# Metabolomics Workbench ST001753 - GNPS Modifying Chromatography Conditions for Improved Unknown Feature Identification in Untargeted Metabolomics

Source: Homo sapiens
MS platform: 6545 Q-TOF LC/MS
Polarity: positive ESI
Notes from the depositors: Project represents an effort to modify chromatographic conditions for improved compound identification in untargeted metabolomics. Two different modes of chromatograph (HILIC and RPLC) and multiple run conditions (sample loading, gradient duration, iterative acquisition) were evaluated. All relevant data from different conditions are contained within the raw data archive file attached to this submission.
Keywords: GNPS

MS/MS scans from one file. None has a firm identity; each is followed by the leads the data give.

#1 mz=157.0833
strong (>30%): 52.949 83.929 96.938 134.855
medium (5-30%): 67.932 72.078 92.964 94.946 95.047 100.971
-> Likely inorganic or metal-containing ion. Confidence 0.80.

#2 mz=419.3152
strong (>30%): 71.085 [C5H11+] 85.101 [C6H13+] 149.022
medium (5-30%): 43.055 [C3H7+] 57.070 [C4H9+] 64.976 88.111 150.026 279.798 325.818
-> Tentative composition C26H43O4+. This spectrum alone may not be enough to confirm it. Confidence 0.70.

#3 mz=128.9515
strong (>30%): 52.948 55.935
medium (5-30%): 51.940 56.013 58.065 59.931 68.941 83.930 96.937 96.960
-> Likely inorganic or metal-containing ion. Confidence 0.80.

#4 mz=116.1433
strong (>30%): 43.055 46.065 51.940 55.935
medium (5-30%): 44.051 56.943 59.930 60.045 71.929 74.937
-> C7H18N+; most likely C7H17N as [M+H]+. No structure assigned. Some main peaks are unassigned, so the spectrum may be mixed.

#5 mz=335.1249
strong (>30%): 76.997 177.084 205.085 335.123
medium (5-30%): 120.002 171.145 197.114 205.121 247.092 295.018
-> No confident formula. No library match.

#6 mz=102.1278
strong (>30%): 46.066 [C2H8N+ (C4H8 lost)] 58.065 [C3H8N+ (C3H8 lost)] 74.096 [C4H12N+ (C2H4 lost)] 102.127 [C6H16N+ precursor]
medium (5-30%): 41.039 [C3H5+ (C3H11N lost)] 44.050 [C2H6N+ (C4H10 lost)] 57.069 [C4H9+ (C2H7N lost)] 72.080 [C4H10N+ (C2H6 lost)]
weak (<5%): 45.034 72.045
-> [M+H]+ of C6H15N, probably Triethylamine, CCN(CC)CC. Likely class: Organonitrogen compounds. Confidence 0.80.
Structure candidates for C6H15N [M+H]+, most likely first: Triethylamine, CCN(CC)CC: 80% | something else: 20%

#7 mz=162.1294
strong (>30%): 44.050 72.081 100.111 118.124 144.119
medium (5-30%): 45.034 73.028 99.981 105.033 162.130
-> Losses from the precursor: H2O to 144.119. By mass alone: 100.111 C6H14N+, 72.081 C4H10N+, 44.050 C2H6N+. No confident formula. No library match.

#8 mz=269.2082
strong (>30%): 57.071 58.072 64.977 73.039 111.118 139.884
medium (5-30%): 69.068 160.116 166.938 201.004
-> By mass alone: 57.071 C4H9+. No confident formula. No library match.

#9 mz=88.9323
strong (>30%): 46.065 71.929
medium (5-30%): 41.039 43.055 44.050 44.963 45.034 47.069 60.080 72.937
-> Probably not a sample metabolite as such: iron adduct ion, FeHO2+. Confidence 0.97.

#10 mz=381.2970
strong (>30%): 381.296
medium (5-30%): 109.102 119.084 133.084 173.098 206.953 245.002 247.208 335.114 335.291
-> Losses from the precursor: CH2O2 to 335.291. By mass alone: 109.102 C8H13+. No confident formula. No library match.

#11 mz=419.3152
strong (>30%): 57.070 [C4H9+] 71.086 [C5H11+] 149.023 [C8H5O3+]
medium (5-30%): 43.055 64.978 81.055 85.101 [C6H13+] 90.977 267.803 368.799
-> Tentative composition C26H43O4+. This spectrum alone may not be enough to confirm it. Confidence 0.74.

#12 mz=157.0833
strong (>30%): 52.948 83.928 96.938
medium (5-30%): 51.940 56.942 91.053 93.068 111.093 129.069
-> Likely inorganic or metal-containing ion. Confidence 0.80.

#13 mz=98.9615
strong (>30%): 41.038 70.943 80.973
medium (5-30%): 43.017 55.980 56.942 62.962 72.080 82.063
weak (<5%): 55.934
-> Likely inorganic or metal-containing ion. Confidence 0.80.

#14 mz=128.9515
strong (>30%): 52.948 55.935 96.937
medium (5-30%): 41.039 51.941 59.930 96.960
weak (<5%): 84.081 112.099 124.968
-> Likely inorganic or metal-containing ion. Confidence 0.80.

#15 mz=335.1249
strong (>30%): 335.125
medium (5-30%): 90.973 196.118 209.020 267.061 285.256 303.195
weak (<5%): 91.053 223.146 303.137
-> Tentative composition C19H20NaO4+.

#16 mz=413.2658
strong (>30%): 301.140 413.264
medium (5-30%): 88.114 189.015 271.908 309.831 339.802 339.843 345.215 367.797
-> Tentatively Dioctyl Phthalate, CCCCCCCCOC(=O)c1ccccc1C(=O)OCCCCCCCC or a related isomer (C24H38O4, [M+Na]+).

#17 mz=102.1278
strong (>30%): 46.065 [C2H8N+ (C4H8 lost)] 58.065 [C3H8N+ (C3H8 lost)] 74.097 [C4H12N+ (C2H4 lost)] 102.127 [C6H16N+ precursor]
medium (5-30%): 44.051 72.081 [C4H10N+ (C2H6 lost)]
weak (<5%): 44.022 46.029 57.071
-> [M+H]+ of C6H15N, probably Triethylamine, CCN(CC)CC. Confidence 0.80.
Structure candidates for C6H15N [M+H]+, most likely first: Triethylamine, CCN(CC)CC: 80% | something else: 20%

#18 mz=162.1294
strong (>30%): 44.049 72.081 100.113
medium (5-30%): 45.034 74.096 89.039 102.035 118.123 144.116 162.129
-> By mass alone: 89.039 C7H5+, 74.096 C4H12N+, 44.049 C2H6N+. No confident formula. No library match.

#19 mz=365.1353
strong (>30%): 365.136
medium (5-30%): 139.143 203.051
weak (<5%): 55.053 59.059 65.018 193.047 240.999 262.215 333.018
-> By mass alone: 59.059 C2H7N2+, 55.053 C4H7+. No confident formula. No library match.

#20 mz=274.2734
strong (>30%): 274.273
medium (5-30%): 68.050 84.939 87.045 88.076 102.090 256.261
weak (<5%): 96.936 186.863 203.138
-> By mass alone: 88.076 C4H10NO+, 68.050 C4H6N+. No confident formula. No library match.

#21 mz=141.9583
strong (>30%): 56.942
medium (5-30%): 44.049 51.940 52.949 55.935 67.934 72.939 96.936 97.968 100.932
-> Likely inorganic or metal-containing ion. Confidence 0.80.

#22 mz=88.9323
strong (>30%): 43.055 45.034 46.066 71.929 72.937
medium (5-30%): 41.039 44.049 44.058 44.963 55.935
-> Probably not a sample metabolite as such: iron adduct ion, FeHO2+. Confidence 0.97.

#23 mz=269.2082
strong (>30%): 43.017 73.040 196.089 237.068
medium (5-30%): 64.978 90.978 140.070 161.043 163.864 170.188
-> By mass alone: 43.017 C2H3O+. No confident formula. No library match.

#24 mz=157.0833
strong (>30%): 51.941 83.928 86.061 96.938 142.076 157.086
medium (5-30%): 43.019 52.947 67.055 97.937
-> Likely inorganic or metal-containing ion. Confidence 0.80.

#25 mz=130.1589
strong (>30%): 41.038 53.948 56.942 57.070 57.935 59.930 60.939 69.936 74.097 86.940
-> Composition C8H20N+; not identified further. Some main peaks are unassigned, so the spectrum may be mixed.

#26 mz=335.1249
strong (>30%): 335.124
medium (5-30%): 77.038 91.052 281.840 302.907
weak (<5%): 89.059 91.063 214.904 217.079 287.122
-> Tentative composition C19H20NaO4+.

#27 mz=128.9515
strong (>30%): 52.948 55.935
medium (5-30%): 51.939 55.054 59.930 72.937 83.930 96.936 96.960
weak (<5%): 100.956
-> Likely inorganic or metal-containing ion. Confidence 0.80.

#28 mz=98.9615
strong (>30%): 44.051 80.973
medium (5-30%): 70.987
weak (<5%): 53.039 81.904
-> Likely inorganic or metal-containing ion. Confidence 0.80.

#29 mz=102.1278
strong (>30%): 46.065 [C2H8N+ (C4H8 lost)] 58.066 [C3H8N+ (C3H8 lost)] 74.096 [C4H12N+ (C2H4 lost)] 102.128 [C6H16N+ precursor]
medium (5-30%): 46.029 72.081 [C4H10N+ (C2H6 lost)]
weak (<5%): 41.039 [C3H5+ (C3H11N lost)] 44.051 57.070 73.938
-> [M+H]+ of C6H15N, probably Triethylamine, CCN(CC)CC. Confidence 0.80.
Structure candidates for C6H15N [M+H]+, most likely first: Triethylamine, CCN(CC)CC: 80% | something else: 20%

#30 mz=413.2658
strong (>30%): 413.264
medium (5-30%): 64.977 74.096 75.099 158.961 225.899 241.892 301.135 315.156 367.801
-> Tentative composition C24H38NaO4+.

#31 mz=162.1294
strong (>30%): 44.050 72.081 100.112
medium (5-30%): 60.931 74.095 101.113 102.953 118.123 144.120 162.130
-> Losses from the precursor: H2O to 144.120. By mass alone: 100.112 C6H14N+, 74.095 C4H12N+, 72.081 C4H10N+, 44.050 C2H6N+. No confident formula. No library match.

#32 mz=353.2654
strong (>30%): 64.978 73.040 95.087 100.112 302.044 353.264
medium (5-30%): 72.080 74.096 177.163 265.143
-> By mass alone: 100.112 C6H14N+, 74.096 C4H12N+, 73.040 C2H5N2O+. No confident formula. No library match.

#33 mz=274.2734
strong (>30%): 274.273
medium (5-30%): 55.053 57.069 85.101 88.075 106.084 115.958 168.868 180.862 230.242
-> Tentatively Lauryldiethanolamine, CCCCCCCCCCCCN(CCO)CCO or a related isomer (C16H35NO2, [M+H]+).

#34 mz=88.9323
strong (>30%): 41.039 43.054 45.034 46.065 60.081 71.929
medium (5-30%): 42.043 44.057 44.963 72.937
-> Probably not a sample metabolite as such: iron adduct ion, FeHO2+. Confidence 0.97.
